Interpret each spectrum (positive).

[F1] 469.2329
# HIGH
326.1390 [C19H20NO4+],180.1020 [C10H14NO2+],344.1494 [C19H22NO5+],308.1283 [C19H18NO3+],282.1489 [C18H20NO2+]
# MID
126.0914 [C7H12NO+],240.1384 [C16H18NO+],269.1415 [C17H19NO2+•],284.1283 [C17H18NO3+],83.0858 [C6H11+],222.1280 [C16H16N+],264.1389 [C18H18NO+],266.1177 [C17H16NO2+],55.0548 [C4H7+],305.1851 [C17H25N2O3+],162.0914 [C10H12NO+],451.2230 [C26H31N2O5+],166.0862 [C9H12NO2+]
# LOW
97.0650 [C6H9O+],230.1544 [C15H20NO+],108.0809 [C7H10N+],290.1745,138.0914
Assignment: Tentative composition C26H33N2O6+. Estimated probability 0.70. RT = 4.6 min

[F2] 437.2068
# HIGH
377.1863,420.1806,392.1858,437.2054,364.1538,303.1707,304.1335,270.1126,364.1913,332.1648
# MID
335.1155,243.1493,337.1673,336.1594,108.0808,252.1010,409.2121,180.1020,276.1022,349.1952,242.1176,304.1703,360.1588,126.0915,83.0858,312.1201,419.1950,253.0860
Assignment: Candidate ion formulas, none certain: C25H29N2O5+ (93% of fragment height); C17H33N4O7S+ (91% of fragment height). Assuming C25H29N2O5+: peaks explained: 420.1806 C25H26NO5+, 409.2121 C24H29N2O4+, 392.1858 C24H26NO4+, 377.1863 C23H25N2O3+, 364.1913 C23H26NO3+, 364.1538 C22H22NO4+, 360.1588 C23H22NO3+, 336.1594 C21H22NO3+, 332.1648 C22H22NO2+, 304.1703 C21H22NO+, 304.1335 C20H18NO2+, 303.1707 C17H23N2O3+, 276.1022 C18H14NO2+, 270.1126 C16H16NO3+, 253.0860 C16H13O3+, 243.1493 C15H19N2O+, 242.1176 C15H16NO2+, 180.1020 C10H14NO2+, 126.0915 C7H12NO+, 108.0808 C7H10N+, 83.0858 C6H11+. Mass differences fit NH3 to 420.1806, CO to 409.2121, CH3NO to 392.1858, C2H4O2 to 377.1863. RT = 4.6 min

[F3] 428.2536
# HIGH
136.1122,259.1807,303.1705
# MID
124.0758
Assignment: Candidate ion formulas, none certain: C24H34N3O4+ (97% of fragment height). Fragments with one fitting formula: 136.1122 C9H14N+, 124.0758 C7H10NO+. RT = 4.6 min

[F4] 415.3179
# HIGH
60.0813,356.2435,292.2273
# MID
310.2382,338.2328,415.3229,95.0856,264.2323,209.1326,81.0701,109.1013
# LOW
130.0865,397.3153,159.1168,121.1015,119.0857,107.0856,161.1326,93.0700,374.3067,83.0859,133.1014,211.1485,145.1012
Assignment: Mass differences fit C3H9N to 356.2435. Fragments with one fitting formula: 109.1013 C8H13+, 95.0856 C7H11+, 81.0701 C6H9+, 60.0813 C3H10N+. RT = 4.6 min

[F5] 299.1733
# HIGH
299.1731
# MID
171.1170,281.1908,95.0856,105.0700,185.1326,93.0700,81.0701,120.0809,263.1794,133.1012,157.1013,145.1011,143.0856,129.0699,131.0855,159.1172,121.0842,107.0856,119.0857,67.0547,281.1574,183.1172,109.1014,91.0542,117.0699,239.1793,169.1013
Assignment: Fragments with one fitting formula: 171.1170 C13H15+, 159.1172 C12H15+, 157.1013 C12H13+, 145.1011 C11H13+, 143.0856 C11H11+, 133.1012 C10H13+, 131.0855 C10H11+, 129.0699 C10H9+, 120.0809 C8H10N+, 119.0857 C9H11+, 117.0699 C9H9+, 109.1014 C8H13+, 107.0856 C8H11+, 105.0700 C8H9+, 95.0856 C7H11+, 93.0700 C7H9+, 91.0542 C7H7+, 81.0701 C6H9+, 67.0547 C5H7+. RT = 4.6 min

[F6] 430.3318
# HIGH
395.2948 [C27H39O2+],430.3321 [C27H44NO3+ precursor],95.0856 [C7H11+],377.2843 [C27H37O+],163.1483 [C12H19+],180.1020 [C10H14NO2+],107.0857 [C8H11+],81.0701 [C6H9+],255.2109 [C19H27+],141.0910 [C8H13O2+],123.0805 [C8H11O+],109.1013 [C8H13+],299.2369 [C21H31O+],121.1012,147.1169 [C11H15+]
# MID
159.1169 [C12H15+],135.1169 [C10H15+],145.1013 [C11H13+],149.1327 [C11H17+],119.0856 [C9H11+],359.2739 [C27H35+],253.1955 [C19H25+],271.2064 [C19H27O+],105.0700 [C8H9+],93.0700 [C7H9+],133.1013 [C10H13+],173.1324 [C13H17+],161.1325 [C12H17+]
Assignment: Tentative composition C27H44NO3+. This scan alone may not settle the call. Estimated probability 0.89. RT = 4.6 min

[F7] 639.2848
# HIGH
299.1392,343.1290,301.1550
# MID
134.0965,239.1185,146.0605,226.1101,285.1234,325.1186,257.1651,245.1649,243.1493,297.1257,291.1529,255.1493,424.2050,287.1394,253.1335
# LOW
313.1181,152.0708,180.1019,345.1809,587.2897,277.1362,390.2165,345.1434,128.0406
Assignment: Candidate ion formulas, none certain: C27H44N4NaO12+ (100% of fragment height). Fragments with one fitting formula: 134.0965 C9H12N+. RT = 4.7 min

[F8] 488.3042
# HIGH
435.2565 [C25H39O4S+],417.2460 [C25H37O3S+],355.2634 [C24H35O2+],319.2422 [C24H31+],337.2526 [C24H33O+],399.2354 [C25H35O2S+]
# MID
211.1484 [C16H19+],213.1638 [C16H21+],81.0700 [C6H9+],229.1589 [C16H21O+],223.1486 [C17H19+],107.0856 [C8H11+],121.1012,453.2679 [C25H41O5S+],293.1562
# LOW
255.1744 [C18H23O+],159.1173 [C12H15+],227.1790 [C17H23+],375.1992,133.1012,161.1322,109.1014,93.0700,147.1165,145.1015,187.1489,119.0857,185.1324
Assignment: Likely formula C25H42O6S ([M+NH4]+, ion C25H46NO6S+). Class: Steroids and steroid derivatives. Estimated probability 0.80. RT = 4.7 min.
Candidates for C25H42O6S [M+NH4]+, with the chance of each: CC(CCC(=O)O)C1CCC2C3C(O)CC4CC(S(C)(=O)=O)CCC4(C)C3CC(O)C12C (in silico), p=9% | CC(CCC(=O)S(C)(=O)=O)C1CCC2C3C(O)CC4CC(O)CCC4(C)C3CC(O)C12C (in silico), p=4% | CC(CCC(=O)O)C1CCC2C3C(O)CC4CC(O)CC(S(C)(=O)=O)C4(C)C3CCC12C, p=3% | other, p=84%

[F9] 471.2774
# HIGH
417.2461 [C25H37O3S+],319.2424 [C24H31+],355.2634 [C24H35O2+],337.2530 [C24H33O+],435.2567 [C25H39O4S+],399.2356 [C25H35O2S+],211.1484 [C16H19+],213.1641 [C16H21+]
# MID
81.0701 [C6H9+],107.0856 [C8H11+],121.1013,93.0700 [C7H9+],159.1173 [C12H15+],133.1014 [C10H13+],223.1489 [C17H19+],293.1574 [C17H25O2S+],119.0857 [C9H11+],199.1482 [C15H19+],105.0699 [C8H9+],145.1016 [C11H13+],157.1015 [C12H13+],185.1328 [C14H17+],147.1169 [C11H15+],255.1749 [C18H23O+],95.0858 [C7H11+],109.1013 [C8H13+],229.1590 [C16H21O+],247.1682
Assignment: Likely formula C25H42O6S ([M+H]+, ion C25H43O6S+). Estimated probability 0.71. RT = 4.7 min.
Candidates for C25H42O6S [M+H]+, with the chance of each: CC(CCC(=O)O)C1CCC2C3C(O)CC4CC(S(C)(=O)=O)CCC4(C)C3CC(O)C12C (in silico), p=12% | CC(CCC(=O)O)C1CCC2C3C(O)CC4CC(O)CC(S(C)(=O)=O)C4(C)C3CCC12C, p=3% | other, p=85%

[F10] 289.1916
# HIGH
289.1910 [C17H25N2O2+ precursor],257.1650 [C16H21N2O+],258.1729 [C16H22N2O+•],228.1259 [C14H16N2O+•]
# MID
243.1494 [C15H19N2O+],213.1023,229.1338 [C14H17N2O+],199.0866
# LOW
259.1444 [C15H19N2O2+],152.1070 [C9H14NO+],274.1674,242.1408,135.0805,259.1806
Assignment: Tentative composition C17H25N2O2+. Estimated probability 0.79. RT = 4.7 min

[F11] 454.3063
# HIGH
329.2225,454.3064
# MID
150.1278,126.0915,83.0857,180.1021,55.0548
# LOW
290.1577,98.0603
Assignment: Candidate ion formulas, none certain: C27H40N3O3+ (78% of fragment height). If right, neutral C27H39N3O3, [M+H]+. Assuming C27H40N3O3+: assigned ions: 329.2225 C20H29N2O2+, 180.1021 C10H14NO2+, 150.1278 C10H16N+, 126.0915 C7H12NO+, 83.0857 C6H11+, 55.0548 C4H7+. RT = 4.7 min

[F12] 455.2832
# HIGH
355.2637 [C24H35O2+],401.2509 [C25H37O2S+],337.2528 [C24H33O+],319.2423 [C24H31+],419.2636
# MID
159.1166 [C12H15+],107.0856 [C8H11+],81.0702 [C6H9+],105.0701 [C8H9+],95.0856 [C7H11+],93.0700 [C7H9+],121.1013,209.1326 [C16H17+],133.1015 [C10H13+],213.1638 [C16H21+],145.1012 [C11H13+],131.0856 [C10H11+],147.1168 [C11H15+],109.1013 [C8H13+],157.1018 [C12H13+],211.1485 [C16H19+],437.2727 [C25H41O4S+],83.0856 [C6H11+],227.1436 [C16H19O+],126.0915,245.1540 [C16H21O2+],185.1332 [C14H17+],161.1326 [C12H17+]
Assignment: Likely formula C25H42O5S ([M+H]+, ion C25H43O5S+). Estimated probability 0.75. RT = 4.8 min.
Candidates for C25H42O5S [M+H]+, with the chance of each: CC(CCC(=O)OCS)C1CCC2C3C(O)CC4CC(O)CCC4(C)C3CC(O)C12C (in silico), p=9% | CC(CCC(=O)O)C1CCC2C3C(CCC12C)C1(C)CCC(O)CC1CC3S(C)(=O)=O, p=3% | other, p=88%

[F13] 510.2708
# HIGH
389.2511 [C24H37O2S+]
# MID
355.2631 [C24H35O2+],261.1853 [C17H25O2+],357.2785 [C24H37O2+],147.1167 [C11H15+],421.2217,107.0856 [C8H11+],199.1486 [C15H19+],95.0857 [C7H11+],119.0853 [C9H11+],161.1324 [C12H17+],121.1013,133.1010 [C10H13+],109.1012 [C8H13+],93.0698 [C7H9+],81.0703 [C6H9+],213.1630 [C16H21+]
# LOW
159.1170 [C12H15+],145.1011 [C11H13+],101.0598 [C5H9O2+],187.1476 [C14H19+],135.1161 [C10H15+],105.0698 [C8H9+],247.1472,201.1640,233.1360,337.2534,371.2408
Assignment: Tentative composition C27H44NO4S2+. Estimated probability 0.64. RT = 4.8 min.
Candidates for C27H43NO4S2 [M+H]+, with the chance of each: CCCCCCCCCCCCC=CC=CC=CC=CC=CC=CS(=O)(=O)NC(CS)C(=O)O, p=14% | other, p=86%

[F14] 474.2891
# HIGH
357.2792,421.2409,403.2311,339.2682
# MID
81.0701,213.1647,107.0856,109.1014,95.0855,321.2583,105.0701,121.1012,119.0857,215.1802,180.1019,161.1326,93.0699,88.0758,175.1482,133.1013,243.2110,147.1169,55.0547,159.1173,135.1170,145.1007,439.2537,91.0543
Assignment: Fragments with one fitting formula: 161.1326 C12H17+, 159.1173 C12H15+, 147.1169 C11H15+, 145.1007 C11H13+, 135.1170 C10H15+, 133.1013 C10H13+, 119.0857 C9H11+, 109.1014 C8H13+, 107.0856 C8H11+, 105.0701 C8H9+, 95.0855 C7H11+, 93.0699 C7H9+, 91.0543 C7H7+, 88.0758 C4H10NO+, 81.0701 C6H9+, 55.0547 C4H7+. RT = 4.8 min

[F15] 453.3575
# HIGH
319.2423,115.0754 [C6H11O2+],417.2463,69.0703 [C5H9+],337.2528 [C24H33O+],255.2109,381.3150 [C27H41O+],121.1012,159.1171 [C12H15+],435.2556,109.1013 [C8H13+],133.1012 [C10H13+],211.1484 [C16H19+],355.2633 [C24H35O2+],145.1012 [C11H13+],81.0701 [C6H9+],107.0857 [C8H11+],95.0857 [C7H11+]
# MID
213.1639 [C16H21+],147.1170 [C11H15+],399.2359,273.2209,97.0649 [C6H9O+],417.3326,93.0701 [C7H9+],257.2256,161.1324 [C12H17+],119.0856 [C9H11+]
Assignment: Likely formula C27H48O5 ([M+H]+, ion C27H49O5+). Estimated probability 0.93. RT = 4.8 min

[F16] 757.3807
# HIGH
240.1384 [C16H18NO+],570.2947 [C34H40N3O5+],445.2125 [C27H29N2O4+],331.1657 [C18H23N2O4+]
# MID
97.0648 [C6H9O+],443.1971 [C27H27N2O4+],126.0911 [C7H12NO+],83.0857 [C6H11+],344.1745,614.2864 [C35H40N3O7+],55.0548 [C4H7+],343.1652 [C19H23N2O4+],268.1333 [C17H18NO2+],69.0702 [C5H9+],695.3774,322.1076 [C19H16NO4+],180.1013 [C10H14NO2+],385.1898,370.1676,270.1496 [C17H20NO2+],311.1551 [C22H19N2+]
# LOW
468.2489 [C26H34N3O5+],303.1718,280.1325 [C18H18NO2+],294.1120 [C18H16NO3+],178.0869,739.3702,383.1769
Assignment: Tentative composition C42H53N4O9+. Estimated probability 0.53. RT = 4.8 min

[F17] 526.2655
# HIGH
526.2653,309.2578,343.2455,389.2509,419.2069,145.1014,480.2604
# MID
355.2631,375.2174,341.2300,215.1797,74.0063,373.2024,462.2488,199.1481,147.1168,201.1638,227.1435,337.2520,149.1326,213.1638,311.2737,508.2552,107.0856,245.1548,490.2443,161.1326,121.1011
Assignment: Candidate ion formulas, none certain: C27H44NO5S2+ (100% of fragment height). Mass differences fit H2O to 508.2552, 2 H2O to 490.2443, CH2O2 to 480.2604, CH2O2 + H2O to 462.2488. Fragments with one fitting formula: 161.1326 C12H17+, 149.1326 C11H17+, 147.1168 C11H15+, 145.1014 C11H13+, 107.0856 C8H11+. RT = 4.8 min

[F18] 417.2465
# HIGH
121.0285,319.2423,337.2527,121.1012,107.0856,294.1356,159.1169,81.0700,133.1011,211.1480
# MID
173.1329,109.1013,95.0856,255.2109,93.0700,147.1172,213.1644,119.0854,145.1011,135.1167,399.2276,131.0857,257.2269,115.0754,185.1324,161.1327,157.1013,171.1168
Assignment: Candidate ion formulas, none certain: C25H37O3S+ (95% of fragment height). Assuming C25H37O3S+: main product ions: 337.2527 C24H33O+, 319.2423 C24H31+, 257.2269 C19H29+, 255.2109 C19H27+, 213.1644 C16H21+, 211.1480 C16H19+, 185.1324 C14H17+, 173.1329 C13H17+, 171.1168 C13H15+, 161.1327 C12H17+, 159.1169 C12H15+, 157.1013 C12H13+, 147.1172 C11H15+, 145.1011 C11H13+, 135.1167 C10H15+, 133.1011 C10H13+, 131.0857 C10H11+, 121.0285 C7H5O2+, 119.0854 C9H11+, 115.0754 C6H11O2+, 109.1013 C8H13+, 107.0856 C8H11+, 95.0856 C7H11+, 93.0700 C7H9+, 81.0700 C6H9+. RT = 4.9 min

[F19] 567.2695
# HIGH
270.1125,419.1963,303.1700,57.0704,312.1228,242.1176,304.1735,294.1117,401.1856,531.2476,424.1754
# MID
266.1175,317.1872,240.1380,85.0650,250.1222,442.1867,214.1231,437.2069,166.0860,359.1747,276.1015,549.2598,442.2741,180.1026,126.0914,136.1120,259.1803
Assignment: Candidate ion formulas, none certain: C31H39N2O8+ (91% of fragment height). Assuming C31H39N2O8+: assigned ions: 549.2598 C31H37N2O7+, 531.2476 C31H35N2O6+, 442.2741 C30H36NO2+, 442.1867 C24H28NO7+, 437.2069 C25H29N2O5+, 424.1754 C24H26NO6+, 419.1963 C25H27N2O4+, 401.1856 C25H25N2O3+, 359.1747 C23H23N2O2+, 312.1228 C18H18NO4+, 303.1700 C17H23N2O3+, 294.1117 C18H16NO3+, 276.1015 C18H14NO2+, 270.1125 C16H16NO3+, 266.1175 C17H16NO2+, 259.1803 C16H23N2O+, 250.1222 C17H16NO+, 242.1176 C15H16NO2+, 240.1380 C16H18NO+, 214.1231 C14H16NO+, 180.1026 C10H14NO2+, 166.0860 C9H12NO2+, 136.1120 C9H14N+, 126.0914 C7H12NO+, 85.0650 C5H9O+, 57.0704 C4H9+. Mass differences fit H2O to 549.2598, 2 H2O to 531.2476. RT = 4.9 min

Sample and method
Source given for the study: environmental samples
Acquired on: Q Exactive
Preparation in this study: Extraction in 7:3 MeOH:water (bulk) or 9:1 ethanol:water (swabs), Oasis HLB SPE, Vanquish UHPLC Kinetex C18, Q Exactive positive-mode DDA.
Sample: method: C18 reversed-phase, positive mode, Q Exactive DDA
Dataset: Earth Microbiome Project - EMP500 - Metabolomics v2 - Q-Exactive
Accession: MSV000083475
